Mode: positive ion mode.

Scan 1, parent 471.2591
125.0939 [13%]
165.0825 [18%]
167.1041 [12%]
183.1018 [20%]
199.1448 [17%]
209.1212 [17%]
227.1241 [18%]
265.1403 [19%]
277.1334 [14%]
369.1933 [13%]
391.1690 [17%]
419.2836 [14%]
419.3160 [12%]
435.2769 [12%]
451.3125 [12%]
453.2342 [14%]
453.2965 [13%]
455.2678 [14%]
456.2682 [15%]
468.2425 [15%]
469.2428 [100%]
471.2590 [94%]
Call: Best ion formula, uncertain: C24H39O9+. Another ion of the same compound would help confirm this. Some main peaks are unassigned, so the spectrum may be mixed. Eluted at 241 s.

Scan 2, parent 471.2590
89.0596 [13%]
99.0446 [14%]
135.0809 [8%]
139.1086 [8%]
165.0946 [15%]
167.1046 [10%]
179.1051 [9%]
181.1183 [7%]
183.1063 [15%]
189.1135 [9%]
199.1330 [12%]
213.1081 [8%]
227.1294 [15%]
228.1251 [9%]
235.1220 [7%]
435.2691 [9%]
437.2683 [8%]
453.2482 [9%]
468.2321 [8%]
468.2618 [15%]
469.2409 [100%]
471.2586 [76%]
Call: Best ion formula, uncertain: C24H39O9+. Another ion of the same compound would help confirm this. Eluted at 242 s.

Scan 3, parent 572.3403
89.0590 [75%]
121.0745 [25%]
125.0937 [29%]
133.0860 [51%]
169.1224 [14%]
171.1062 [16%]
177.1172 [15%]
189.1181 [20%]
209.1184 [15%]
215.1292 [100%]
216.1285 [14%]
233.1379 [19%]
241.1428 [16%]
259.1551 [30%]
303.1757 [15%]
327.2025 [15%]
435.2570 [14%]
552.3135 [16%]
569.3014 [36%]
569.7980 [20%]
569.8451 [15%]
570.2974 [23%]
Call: [M+H]+ of C24H49N3O12; best candidate, uncertain: [N-]=[N+]=NCCOCCOCCOCCOCCOCCOCCOCCOCCOCCOCCOCCO. This scan alone may not settle the call. Eluted at 236 s.
Peak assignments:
  89.0590 C4H9O2+
  133.0860 C6H13O3+
  169.1224 C10H17O2+
  215.1292 C14H17NO+•
  233.1379 C11H21O5+
  241.1428 C13H21O4+
  259.1551 C16H21NO2+•
  435.2570 C21H39O9+
Possible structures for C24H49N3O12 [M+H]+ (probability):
  [N-]=[N+]=NCCOCCOCCOCCOCCOCCOCCOCCOCCOCCOCCOCCO: 0.67
  none of these: 0.33

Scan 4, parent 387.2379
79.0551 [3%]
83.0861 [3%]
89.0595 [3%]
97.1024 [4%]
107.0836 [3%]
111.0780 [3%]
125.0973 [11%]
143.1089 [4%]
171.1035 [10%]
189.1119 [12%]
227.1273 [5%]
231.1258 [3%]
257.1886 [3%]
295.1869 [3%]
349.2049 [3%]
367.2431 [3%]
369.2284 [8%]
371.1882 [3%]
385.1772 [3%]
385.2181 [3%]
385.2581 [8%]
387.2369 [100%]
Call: Best ion formula, uncertain: C20H35O7+. Eluted at 236 s.

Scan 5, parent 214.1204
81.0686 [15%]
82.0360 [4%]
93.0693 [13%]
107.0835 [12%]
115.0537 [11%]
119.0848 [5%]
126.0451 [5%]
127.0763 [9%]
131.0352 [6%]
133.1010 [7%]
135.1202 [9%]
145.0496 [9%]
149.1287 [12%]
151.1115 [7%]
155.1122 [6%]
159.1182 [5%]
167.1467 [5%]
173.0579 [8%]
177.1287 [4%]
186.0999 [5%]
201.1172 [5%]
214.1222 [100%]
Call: Small ions: 151.1115 C10H15O+, 133.1010 C10H13+, 119.0848 C9H11+, 115.0537 C9H7+, 93.0693 C7H9+. Eluted at 240 s.

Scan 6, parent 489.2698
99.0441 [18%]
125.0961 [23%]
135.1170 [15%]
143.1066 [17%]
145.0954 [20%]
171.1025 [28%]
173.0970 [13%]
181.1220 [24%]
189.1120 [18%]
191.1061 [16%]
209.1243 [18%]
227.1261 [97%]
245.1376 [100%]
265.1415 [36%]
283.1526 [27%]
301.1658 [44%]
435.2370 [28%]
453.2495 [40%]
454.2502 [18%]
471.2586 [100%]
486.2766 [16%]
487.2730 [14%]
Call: Best ion formula, uncertain: C24H41O10+. Eluted at 241 s.
Peak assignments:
  99.0441 C5H7O2+
  125.0961 C8H13O+
  135.1170 C10H15+
  143.1066 C8H15O2+
  181.1220 C11H17O2+
  189.1120 C9H17O4+
  191.1061 C12H15O2+
  245.1376 C12H21O5+
  283.1526 C15H23O5+
  435.2370 C24H35O7+
  471.2586 C24H39O9+

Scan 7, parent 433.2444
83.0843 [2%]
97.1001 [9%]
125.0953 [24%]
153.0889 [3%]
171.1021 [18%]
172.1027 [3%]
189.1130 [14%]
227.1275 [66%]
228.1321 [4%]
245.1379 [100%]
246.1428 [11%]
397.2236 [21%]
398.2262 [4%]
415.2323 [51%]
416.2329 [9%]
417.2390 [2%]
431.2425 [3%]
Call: Best ion formula, uncertain: C21H37O9+. This scan alone may not settle the call. Eluted at 244 s.
Peak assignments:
  97.1001 C7H13+
  125.0953 C8H13O+
  171.1021 C9H15O3+
  227.1275 C12H19O4+
  245.1379 C12H21O5+
  415.2323 C21H35O8+

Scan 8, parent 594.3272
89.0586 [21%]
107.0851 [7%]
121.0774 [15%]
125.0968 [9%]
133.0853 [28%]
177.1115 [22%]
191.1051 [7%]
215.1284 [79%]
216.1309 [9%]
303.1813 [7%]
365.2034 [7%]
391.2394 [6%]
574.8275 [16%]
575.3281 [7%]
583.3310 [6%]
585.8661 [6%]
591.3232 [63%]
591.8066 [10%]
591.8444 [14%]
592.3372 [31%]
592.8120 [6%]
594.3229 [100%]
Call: Best ion formula, uncertain: C30H45N5NaO6+. This spectrum alone may not be enough to confirm it. Eluted at 236 s.

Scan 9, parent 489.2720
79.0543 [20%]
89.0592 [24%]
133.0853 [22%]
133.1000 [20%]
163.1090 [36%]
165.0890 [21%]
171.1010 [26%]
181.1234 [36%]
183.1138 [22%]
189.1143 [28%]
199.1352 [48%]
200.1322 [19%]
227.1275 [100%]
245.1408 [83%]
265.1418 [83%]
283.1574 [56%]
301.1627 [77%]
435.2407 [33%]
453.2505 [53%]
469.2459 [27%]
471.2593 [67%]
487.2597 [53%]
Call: The ion at 245.1408 would be the monomer if this is a proton-bound dimer. Precursor loses H2O to 471.2593, 2 H2O to 453.2505, 3 H2O to 435.2407. Small ions: 171.1010 C9H15O3+, 133.0853 C6H13O3+, 89.0592 C4H9O2+, 79.0543 C6H7+. Commonly read as 133.0853 (polyethylene glycol unit), 89.0592 (polyethylene glycol unit), though other structures fit. Tentative formulas, best first: C24H42ClN2O6+ (score 0.10, explains 78%). Eluted at 242 s.

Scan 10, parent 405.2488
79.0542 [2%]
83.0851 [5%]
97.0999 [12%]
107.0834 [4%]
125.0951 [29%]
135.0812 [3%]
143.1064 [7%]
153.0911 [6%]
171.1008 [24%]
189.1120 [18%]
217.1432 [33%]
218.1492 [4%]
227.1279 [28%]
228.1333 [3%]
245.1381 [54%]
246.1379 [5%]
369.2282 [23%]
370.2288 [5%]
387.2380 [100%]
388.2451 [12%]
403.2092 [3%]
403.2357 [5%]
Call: Best ion formula, uncertain: C20H37O8+. Eluted at 238 s.
Peak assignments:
  83.0851 C6H11+
  125.0951 C8H13O+
  143.1064 C8H15O2+
  153.0911 C9H13O2+
  171.1008 C9H15O3+
  189.1120 C9H17O4+
  217.1432 C11H21O4+
  227.1279 C12H19O4+
  245.1381 C12H21O5+
  387.2380 C20H35O7+

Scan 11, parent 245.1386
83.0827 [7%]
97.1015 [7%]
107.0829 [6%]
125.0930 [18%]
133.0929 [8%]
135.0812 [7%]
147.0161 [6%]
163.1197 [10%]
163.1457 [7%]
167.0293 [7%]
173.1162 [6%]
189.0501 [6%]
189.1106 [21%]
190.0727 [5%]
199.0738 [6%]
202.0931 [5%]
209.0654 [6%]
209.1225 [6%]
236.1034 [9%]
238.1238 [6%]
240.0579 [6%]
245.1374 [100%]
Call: Best ion formula, uncertain: C12H21O5+. This scan alone may not settle the call. Eluted at 245 s.

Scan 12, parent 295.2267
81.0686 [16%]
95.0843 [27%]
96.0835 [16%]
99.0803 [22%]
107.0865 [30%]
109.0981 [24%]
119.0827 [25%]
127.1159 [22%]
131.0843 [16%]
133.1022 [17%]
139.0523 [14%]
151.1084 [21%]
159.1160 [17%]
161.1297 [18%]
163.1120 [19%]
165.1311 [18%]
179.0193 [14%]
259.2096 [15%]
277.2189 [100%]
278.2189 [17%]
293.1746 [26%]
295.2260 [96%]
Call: Composition C18H31O3+; not identified further. Eluted at 240 s.

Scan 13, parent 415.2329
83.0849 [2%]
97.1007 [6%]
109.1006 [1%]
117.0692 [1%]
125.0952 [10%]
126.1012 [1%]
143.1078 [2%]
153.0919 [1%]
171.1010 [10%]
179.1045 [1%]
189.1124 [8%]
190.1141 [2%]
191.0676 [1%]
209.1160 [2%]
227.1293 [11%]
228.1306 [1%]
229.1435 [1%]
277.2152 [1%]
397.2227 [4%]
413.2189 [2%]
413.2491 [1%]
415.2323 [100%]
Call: Best ion formula, uncertain: C21H35O8+. Eluted at 246 s.
Peak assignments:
  83.0849 C6H11+
  97.1007 C7H13+
  109.1006 C8H13+
  117.0692 C9H9+
  125.0952 C8H13O+
  171.1010 C9H15O3+
  189.1124 C9H17O4+
  209.1160 C12H17O3+
  229.1435 C12H21O4+
  277.2152 C18H29O2+
  415.2323 C21H35O8+ precursor

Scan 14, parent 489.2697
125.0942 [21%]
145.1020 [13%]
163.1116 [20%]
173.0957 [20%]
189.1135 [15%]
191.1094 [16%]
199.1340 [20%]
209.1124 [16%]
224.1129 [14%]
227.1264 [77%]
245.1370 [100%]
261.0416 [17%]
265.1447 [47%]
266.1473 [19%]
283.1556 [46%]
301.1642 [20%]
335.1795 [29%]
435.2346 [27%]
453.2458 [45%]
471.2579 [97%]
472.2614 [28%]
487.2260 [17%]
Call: Best ion formula, uncertain: C24H41O10+. This scan alone may not settle the call. Eluted at 245 s.

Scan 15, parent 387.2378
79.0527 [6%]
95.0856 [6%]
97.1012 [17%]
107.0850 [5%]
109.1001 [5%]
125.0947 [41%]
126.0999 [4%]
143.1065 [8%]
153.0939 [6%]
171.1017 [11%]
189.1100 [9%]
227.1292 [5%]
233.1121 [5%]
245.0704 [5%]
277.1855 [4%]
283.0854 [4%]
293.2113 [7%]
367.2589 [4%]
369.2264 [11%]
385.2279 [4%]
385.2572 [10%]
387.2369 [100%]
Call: Best ion formula, uncertain: C20H35O7+. Eluted at 238 s.

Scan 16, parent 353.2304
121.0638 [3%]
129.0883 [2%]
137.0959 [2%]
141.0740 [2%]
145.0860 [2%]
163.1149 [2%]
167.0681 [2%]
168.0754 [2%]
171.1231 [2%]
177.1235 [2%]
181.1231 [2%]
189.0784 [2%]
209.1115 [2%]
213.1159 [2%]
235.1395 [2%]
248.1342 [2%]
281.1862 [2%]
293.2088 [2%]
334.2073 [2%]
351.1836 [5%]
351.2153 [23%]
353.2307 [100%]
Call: Best ion formula, uncertain: C20H33O5+. This scan alone may not settle the call. Eluted at 238 s.

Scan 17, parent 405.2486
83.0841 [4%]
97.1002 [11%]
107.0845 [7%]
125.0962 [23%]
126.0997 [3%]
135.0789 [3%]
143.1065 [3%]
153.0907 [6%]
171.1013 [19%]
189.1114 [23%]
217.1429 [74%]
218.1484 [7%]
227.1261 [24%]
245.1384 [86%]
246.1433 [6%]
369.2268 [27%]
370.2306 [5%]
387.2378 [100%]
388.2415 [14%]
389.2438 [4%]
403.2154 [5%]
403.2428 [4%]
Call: Best ion formula, uncertain: C20H37O8+. Eluted at 237 s.
Peak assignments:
  97.1002 C7H13+
  107.0845 C8H11+
  125.0962 C8H13O+
  153.0907 C9H13O2+
  171.1013 C9H15O3+
  189.1114 C9H17O4+
  217.1429 C11H21O4+
  245.1384 C12H21O5+
  369.2268 C20H33O6+
  387.2378 C20H35O7+

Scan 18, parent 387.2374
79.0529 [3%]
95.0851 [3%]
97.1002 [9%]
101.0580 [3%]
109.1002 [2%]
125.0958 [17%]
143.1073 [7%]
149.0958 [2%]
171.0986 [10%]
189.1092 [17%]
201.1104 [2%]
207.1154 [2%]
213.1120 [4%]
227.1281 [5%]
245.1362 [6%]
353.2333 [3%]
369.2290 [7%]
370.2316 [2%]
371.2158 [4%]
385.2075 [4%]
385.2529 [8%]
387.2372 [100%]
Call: Best ion formula, uncertain: C20H35O7+. Eluted at 236 s.

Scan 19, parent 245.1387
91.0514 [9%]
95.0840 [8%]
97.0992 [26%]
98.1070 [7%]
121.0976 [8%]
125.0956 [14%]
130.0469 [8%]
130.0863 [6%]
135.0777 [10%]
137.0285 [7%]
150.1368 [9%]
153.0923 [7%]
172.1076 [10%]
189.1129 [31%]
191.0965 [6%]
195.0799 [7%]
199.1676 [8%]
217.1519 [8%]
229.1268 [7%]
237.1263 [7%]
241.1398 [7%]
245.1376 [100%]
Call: Composition C12H21O5+; not identified further. This scan alone may not settle the call. Eluted at 246 s.

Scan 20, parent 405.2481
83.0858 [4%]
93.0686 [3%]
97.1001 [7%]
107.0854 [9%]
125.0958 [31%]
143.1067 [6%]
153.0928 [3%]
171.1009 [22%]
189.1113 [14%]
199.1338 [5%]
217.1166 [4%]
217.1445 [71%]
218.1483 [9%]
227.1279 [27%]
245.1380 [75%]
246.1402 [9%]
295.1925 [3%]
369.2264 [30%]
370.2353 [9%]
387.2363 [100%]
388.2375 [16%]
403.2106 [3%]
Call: Best ion formula, uncertain: C20H37O8+. Eluted at 236 s.
Peak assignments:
  83.0858 C6H11+
  97.1001 C7H13+
  107.0854 C8H11+
  125.0958 C8H13O+
  143.1067 C8H15O2+
  171.1009 C9H15O3+
  189.1113 C9H17O4+
  227.1279 C12H19O4+
  245.1380 C12H21O5+
  369.2264 C20H33O6+
  387.2363 C20H35O7+

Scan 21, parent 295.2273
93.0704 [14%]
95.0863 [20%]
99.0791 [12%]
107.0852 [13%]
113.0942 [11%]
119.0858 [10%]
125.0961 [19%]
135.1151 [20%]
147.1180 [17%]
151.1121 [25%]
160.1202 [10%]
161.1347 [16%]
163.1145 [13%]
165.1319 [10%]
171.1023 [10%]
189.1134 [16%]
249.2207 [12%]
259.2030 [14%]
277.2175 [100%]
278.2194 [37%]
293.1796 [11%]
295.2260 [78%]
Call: Composition C18H31O3+; not identified further. This scan alone may not settle the call. Eluted at 239 s.

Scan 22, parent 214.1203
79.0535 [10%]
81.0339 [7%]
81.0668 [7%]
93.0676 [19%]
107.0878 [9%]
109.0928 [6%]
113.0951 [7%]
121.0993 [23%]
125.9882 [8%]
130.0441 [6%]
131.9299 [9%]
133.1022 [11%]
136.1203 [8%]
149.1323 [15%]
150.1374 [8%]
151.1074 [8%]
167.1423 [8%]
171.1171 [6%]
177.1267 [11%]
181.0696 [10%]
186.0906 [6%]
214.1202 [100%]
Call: Composition C12H17NNaO+; not identified further. Another ion of the same compound would help confirm this. Eluted at 239 s.
